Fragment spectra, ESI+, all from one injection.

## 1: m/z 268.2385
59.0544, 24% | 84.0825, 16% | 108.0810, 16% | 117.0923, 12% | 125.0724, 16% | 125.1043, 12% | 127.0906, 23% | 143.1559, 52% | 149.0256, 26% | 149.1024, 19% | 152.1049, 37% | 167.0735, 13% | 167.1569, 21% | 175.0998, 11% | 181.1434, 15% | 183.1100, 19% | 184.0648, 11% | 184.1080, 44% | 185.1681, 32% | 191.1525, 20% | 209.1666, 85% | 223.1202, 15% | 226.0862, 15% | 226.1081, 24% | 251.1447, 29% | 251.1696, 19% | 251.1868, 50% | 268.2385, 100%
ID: Losses from the precursor: C3H9N to 209.1666. Small ions: 108.0810 C7H10N+. tR 9.7 min.

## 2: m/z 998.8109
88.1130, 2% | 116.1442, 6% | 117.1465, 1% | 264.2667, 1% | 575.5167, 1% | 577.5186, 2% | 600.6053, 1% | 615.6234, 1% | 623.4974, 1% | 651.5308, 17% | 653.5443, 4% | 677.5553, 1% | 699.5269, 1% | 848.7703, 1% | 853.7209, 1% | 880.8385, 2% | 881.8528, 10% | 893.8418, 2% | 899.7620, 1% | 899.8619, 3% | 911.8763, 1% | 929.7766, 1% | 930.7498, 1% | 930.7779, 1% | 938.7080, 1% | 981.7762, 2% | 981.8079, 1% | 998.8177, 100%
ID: Ion formula probably C65H108NO6+. Likely class: Glycerolipids. A better scan would help confirm this. tR 10.3 min.
Peak formulas, by exact mass: m/z 998.8177 precursor; m/z 930.7498 C60H100NO6+ (loss of C5H8); m/z 899.7620 C64H99O2+ (loss of CH9NO4); m/z 893.8418 C63H107NO+•; m/z 880.8385 C63H108O+•; m/z 853.7209 C62H93O+; m/z 651.5308 C43H71O4+; m/z 600.6053 C41H78NO+; m/z 577.5186 C37H69O4+; m/z 575.5167 C41H67O+

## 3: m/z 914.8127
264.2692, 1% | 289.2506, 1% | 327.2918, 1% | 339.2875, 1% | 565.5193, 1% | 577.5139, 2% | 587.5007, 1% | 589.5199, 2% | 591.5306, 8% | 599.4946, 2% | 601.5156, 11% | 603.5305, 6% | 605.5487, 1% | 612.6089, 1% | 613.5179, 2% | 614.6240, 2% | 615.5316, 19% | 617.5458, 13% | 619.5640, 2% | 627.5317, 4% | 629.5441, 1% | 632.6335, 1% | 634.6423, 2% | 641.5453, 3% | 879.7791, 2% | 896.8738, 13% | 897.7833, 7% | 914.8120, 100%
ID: Composition C58H108NO6+; not identified further. tR 10.5 min.

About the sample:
Source: Homo sapiens
Material: plasma
Clinical group: scleroderma, low risk of PAH
Method: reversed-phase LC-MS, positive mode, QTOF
Treatment: rest
Dataset: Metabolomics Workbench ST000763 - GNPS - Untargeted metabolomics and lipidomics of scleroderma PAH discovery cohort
